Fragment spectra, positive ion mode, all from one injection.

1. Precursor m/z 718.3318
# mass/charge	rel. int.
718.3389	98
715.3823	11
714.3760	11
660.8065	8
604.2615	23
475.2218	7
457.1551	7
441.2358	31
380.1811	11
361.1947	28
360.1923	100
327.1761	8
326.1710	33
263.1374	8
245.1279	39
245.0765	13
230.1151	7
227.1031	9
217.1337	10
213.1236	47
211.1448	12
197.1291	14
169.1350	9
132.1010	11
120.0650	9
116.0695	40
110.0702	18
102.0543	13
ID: Small ions: 116.0695 C5H10NO2+, 102.0543 C4H8NO2+. No confident formula. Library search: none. RT 4.4 min.

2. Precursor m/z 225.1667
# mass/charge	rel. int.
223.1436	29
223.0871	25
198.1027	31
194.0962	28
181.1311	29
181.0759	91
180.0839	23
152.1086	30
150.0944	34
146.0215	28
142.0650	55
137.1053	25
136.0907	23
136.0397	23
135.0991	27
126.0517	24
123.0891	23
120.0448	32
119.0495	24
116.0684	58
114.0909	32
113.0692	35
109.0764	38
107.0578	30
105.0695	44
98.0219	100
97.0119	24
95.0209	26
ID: Small ions: 135.0991 C6H15O3+. No confident formula. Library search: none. RT 4.4 min.

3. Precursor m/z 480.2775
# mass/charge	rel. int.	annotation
480.2820	25	C23H38N5O6+ precursor
383.2312	3
366.2214	9
365.2186	47
338.2273	9
337.2237	61
326.2080	3
268.1660	8
253.1382	3
252.1346	28
240.1706	15
229.1540	3
224.1405	3
213.1227	3
211.1447	14
184.1529	5
183.1493	54	C10H19N2O+
156.0837	7
155.0811	100	C7H11N2O2+
127.0860	20	C6H11N2O+
116.0697	13	C5H10NO2+
ID: Tentatively CCC(C)C(NC(=O)C1CCCN1C(=O)CNC(=O)C1CCCN1)C(=O)N1CCCC1C(=O)O or a related isomer (C23H37N5O6, [M+H]+). Class: Polypeptides. Estimated probability 0.52. RT 4.4 min.
Chance of each structure for C23H37N5O6 [M+H]+: CCC(C)C(NC(=O)C1CCCN1C(=O)CNC(=O)C1CCCN1)C(=O)N1CCCC1C(=O)O, p=35%; CC(C)CC(NC(=O)C1CCCN1C(=O)CNC(=O)C1CCCN1)C(=O)N1CCCC1C(=O)O (in silico), p=4%; not listed, p=61%

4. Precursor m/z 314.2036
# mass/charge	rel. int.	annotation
272.1293	5
202.1271	13
201.1236	100	C9H17N2O3+
197.1275	13	C10H17N2O2+
188.0723	6
173.1300	6	C13H17+
169.1335	33	C9H17N2O+
156.1203	10
155.1176	96	C8H15N2O+
146.0592	5	C9H8NO+
144.1010	5	C7H14NO2+
144.0810	10	C10H10N+
142.0857	7	C7H12NO2+
141.1377	25	C8H17N2+
131.0471	4
130.0641	7	C9H8N+
127.1240	4	C7H15N2+
127.0859	9	C6H11N2O+
126.0904	4	C7H12NO+
120.0796	14	C8H10N+
118.0859	5	C5H12NO2+
116.0697	35	C5H10NO2+
114.0908	15	C6H12NO+
112.1112	84	C7H14N+
110.0706	8	C5H8N3+
102.0538	4
101.0019	5
98.0953	48	C6H12N+
ID: Ion formula C15H28N3O4+; adduct and structure open. Class: Carboxylic acids and derivatives. A better scan would help confirm this. Estimated probability 0.97. RT 4.4 min.

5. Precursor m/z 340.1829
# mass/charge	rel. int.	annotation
259.1180	4
229.1540	12	C11H21N2O3+
211.1444	4
210.0940	6
209.0923	32	C10H13N2O3+
199.1803	7	C11H23N2O+
195.1480	5	C11H19N2O+
183.1500	6	C10H19N2O+
182.0991	7
181.1329	8	C10H17N2O+
181.0975	100	C9H13N2O2+
170.0593	4	C11H8NO+
156.0773	4
153.1387	6	C9H17N2+
142.1218	7	C8H16NO+
138.0911	4
136.0768	4	C8H10NO+
132.1015	24	C6H14NO2+
130.0637	6	C9H8N+
129.1015	10
128.0714	8	C6H10NO2+
120.0801	6	C8H10N+
116.0698	48	C5H10NO2+
115.0857	4
110.0708	20	C5H8N3+
102.0534	6	C4H8NO2+
100.0746	5	C5H10NO+
98.0952	9	C6H12N+
ID: Likely formula C16H25N3O5 ([M+H]+, ion C16H26N3O5+). A better scan would help confirm this. Estimated probability 0.80. RT 4.4 min.

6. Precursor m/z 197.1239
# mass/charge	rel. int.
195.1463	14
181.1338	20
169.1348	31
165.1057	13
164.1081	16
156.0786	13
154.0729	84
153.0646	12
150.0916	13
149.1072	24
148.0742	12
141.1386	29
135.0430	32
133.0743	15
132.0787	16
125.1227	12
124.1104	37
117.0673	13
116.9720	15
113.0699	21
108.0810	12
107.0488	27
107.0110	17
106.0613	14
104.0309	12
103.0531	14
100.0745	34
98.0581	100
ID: Losses from the precursor: C3H9NO2 to 106.0613. Small ions: 141.1386 C8H17N2+. No confident formula. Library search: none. RT 4.5 min.

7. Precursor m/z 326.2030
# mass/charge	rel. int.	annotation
324.2293	13
278.2228	9
213.1243	15
211.1452	22	C11H19N2O2+
195.0777	15
184.0765	10
183.1492	45	C10H19N2O+
181.0967	9	C9H13N2O2+
167.0810	8	C8H11N2O2+
165.1388	11	C10H17N2+
148.0490	10	C7H6N3O+
146.0588	9	C9H8NO+
137.0714	8	C7H9N2O+
130.0634	18	C9H8N+
129.1002	12
128.0705	14	C6H10NO2+
125.0704	12	C6H9N2O+
120.0797	27	C8H10N+
120.0558	10	C6H6N3+
116.0697	100	C5H10NO2+
114.0902	12	C6H12NO+
112.0856	10	C5H10N3+
110.0707	14	C5H8N3+
103.0532	11	C8H7+
102.0537	13	C4H8NO2+
101.0700	10	C4H9N2O+
98.0957	10	C6H12N+
96.0429	8	C5H6NO+
ID: Likely formula C16H27N3O4 ([M+H]+, ion C16H28N3O4+). A better scan would help confirm this. Estimated probability 0.71. RT 4.6 min.

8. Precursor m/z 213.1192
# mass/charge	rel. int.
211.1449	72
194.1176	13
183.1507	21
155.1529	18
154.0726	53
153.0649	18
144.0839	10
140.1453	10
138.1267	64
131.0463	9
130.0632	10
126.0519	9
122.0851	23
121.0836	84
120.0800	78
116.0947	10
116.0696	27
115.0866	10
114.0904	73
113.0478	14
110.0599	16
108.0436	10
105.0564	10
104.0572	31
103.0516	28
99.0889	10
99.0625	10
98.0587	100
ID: Ion formula probably C5H17N4O5+. May be an in-source fragment. RT 4.6 min.

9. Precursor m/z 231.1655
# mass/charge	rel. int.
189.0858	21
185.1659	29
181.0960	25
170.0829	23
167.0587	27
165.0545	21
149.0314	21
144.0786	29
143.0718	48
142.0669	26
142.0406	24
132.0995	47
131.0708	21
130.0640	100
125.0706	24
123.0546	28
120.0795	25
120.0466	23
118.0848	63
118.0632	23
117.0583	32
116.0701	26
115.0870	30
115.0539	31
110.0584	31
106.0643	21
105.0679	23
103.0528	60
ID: No confident formula. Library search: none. RT 4.6 min.

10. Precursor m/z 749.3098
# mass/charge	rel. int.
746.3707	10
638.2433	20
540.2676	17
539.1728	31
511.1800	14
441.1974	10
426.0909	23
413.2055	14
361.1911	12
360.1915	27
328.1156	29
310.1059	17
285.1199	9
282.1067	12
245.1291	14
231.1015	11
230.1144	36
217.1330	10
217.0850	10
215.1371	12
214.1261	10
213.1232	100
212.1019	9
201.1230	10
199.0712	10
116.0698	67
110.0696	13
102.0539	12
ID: Small ions: 116.0698 C5H10NO2+, 102.0539 C4H8NO2+. No confident formula. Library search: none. RT 4.6 min.

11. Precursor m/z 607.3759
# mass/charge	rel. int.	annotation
607.3812	15	C30H51N6O7+ precursor
492.3185	3
396.2686	7
395.2654	35
367.2704	9
312.1920	5
297.1999	9
296.1970	61
214.1266	10
213.1234	100	C10H17N2O3+
198.1319	6
197.1285	54	C10H17N2O2+
170.1369	2
169.1336	25	C9H17N2O+
116.0696	7	C5H10NO2+
ID: Tentatively CC(C)C(NC(=O)C1CCCN1)C(=O)NC(C(=O)NC(C(=O)N1CCCC1C(=O)N1CCCC1C(=O)O)C(C)C)C(C)C or a related isomer (C30H50N6O7, [M+H]+). Class: Polypeptides. Estimated probability 0.65. RT 4.6 min.
Chance of each structure for C30H50N6O7 [M+H]+: CC(C)C(NC(=O)C1CCCN1)C(=O)NC(C(=O)NC(C(=O)N1CCCC1C(=O)N1CCCC1C(=O)O)C(C)C)C(C)C, p=65%; CC(C)C(N)C(=O)N1CCCC1C(=O)NC(C(=O)NC(C(=O)N1CCCC1C(=O)N1CCCC1C(=O)O)C(C)C)C(C)C (in silico), p=4%; not listed, p=31%

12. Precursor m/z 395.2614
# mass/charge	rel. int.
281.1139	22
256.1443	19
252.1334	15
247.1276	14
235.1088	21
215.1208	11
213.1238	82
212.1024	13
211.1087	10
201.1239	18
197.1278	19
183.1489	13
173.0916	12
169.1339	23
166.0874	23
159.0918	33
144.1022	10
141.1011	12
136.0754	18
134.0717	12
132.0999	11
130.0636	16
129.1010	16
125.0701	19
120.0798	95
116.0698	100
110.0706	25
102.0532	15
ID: Small ions: 116.0698 C5H10NO2+, 102.0532 C4H8NO2+. Formula candidates: C20H35N4O4+ (score 0.09, explains 91%). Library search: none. RT 4.6 min.

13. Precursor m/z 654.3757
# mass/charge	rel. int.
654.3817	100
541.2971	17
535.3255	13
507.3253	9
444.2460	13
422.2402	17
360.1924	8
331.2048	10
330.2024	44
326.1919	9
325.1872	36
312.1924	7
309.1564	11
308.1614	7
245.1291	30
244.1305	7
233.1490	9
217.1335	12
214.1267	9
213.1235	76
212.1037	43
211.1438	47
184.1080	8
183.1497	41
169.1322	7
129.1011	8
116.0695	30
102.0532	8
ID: Small ions: 116.0695 C5H10NO2+, 102.0532 C4H8NO2+. No confident formula. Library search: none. RT 4.7 min.

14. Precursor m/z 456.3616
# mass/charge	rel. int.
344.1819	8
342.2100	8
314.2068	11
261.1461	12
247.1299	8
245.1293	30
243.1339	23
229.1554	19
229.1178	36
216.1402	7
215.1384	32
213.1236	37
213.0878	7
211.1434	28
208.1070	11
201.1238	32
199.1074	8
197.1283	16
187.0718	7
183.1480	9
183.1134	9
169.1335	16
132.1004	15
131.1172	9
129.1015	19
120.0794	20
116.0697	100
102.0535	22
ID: Small ions: 116.0697 C5H10NO2+, 102.0535 C4H8NO2+. No confident formula. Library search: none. RT 4.7 min.

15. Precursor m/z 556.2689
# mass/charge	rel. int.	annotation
556.2739	100	C26H39N5NaO7+ precursor
553.3330	2
460.2243	4
459.2219	16
438.2730	2
362.1684	6
344.1581	1
326.1737	2
325.1886	6
316.1634	3
245.1295	3
235.1064	2
229.1548	2
228.1332	2
227.1023	2
226.1191	8
217.1351	2
214.1268	3
213.1232	15
211.1448	2
201.1234	1
183.0912	1	C12H11N2+
138.0519	2
129.1016	2
120.0804	1	C8H10N+
116.0695	12	C5H10NO2+
115.0864	1	C5H11N2O+
102.0537	3	C4H8NO2+
ID: Likely formula C26H39N5O7 ([M+Na]+, ion C26H39N5NaO7+). Estimated probability 0.77. RT 4.7 min.

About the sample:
Species: Photorhabdus or Xenorhabdus
Instrument: impact
Preparation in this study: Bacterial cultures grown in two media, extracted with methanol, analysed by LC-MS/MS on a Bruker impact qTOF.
Sample: method: Bruker impact qTOF LC-MS/MS; material: bacterial culture extract; extract: methanol
Project: PhotoXeno Thai screen
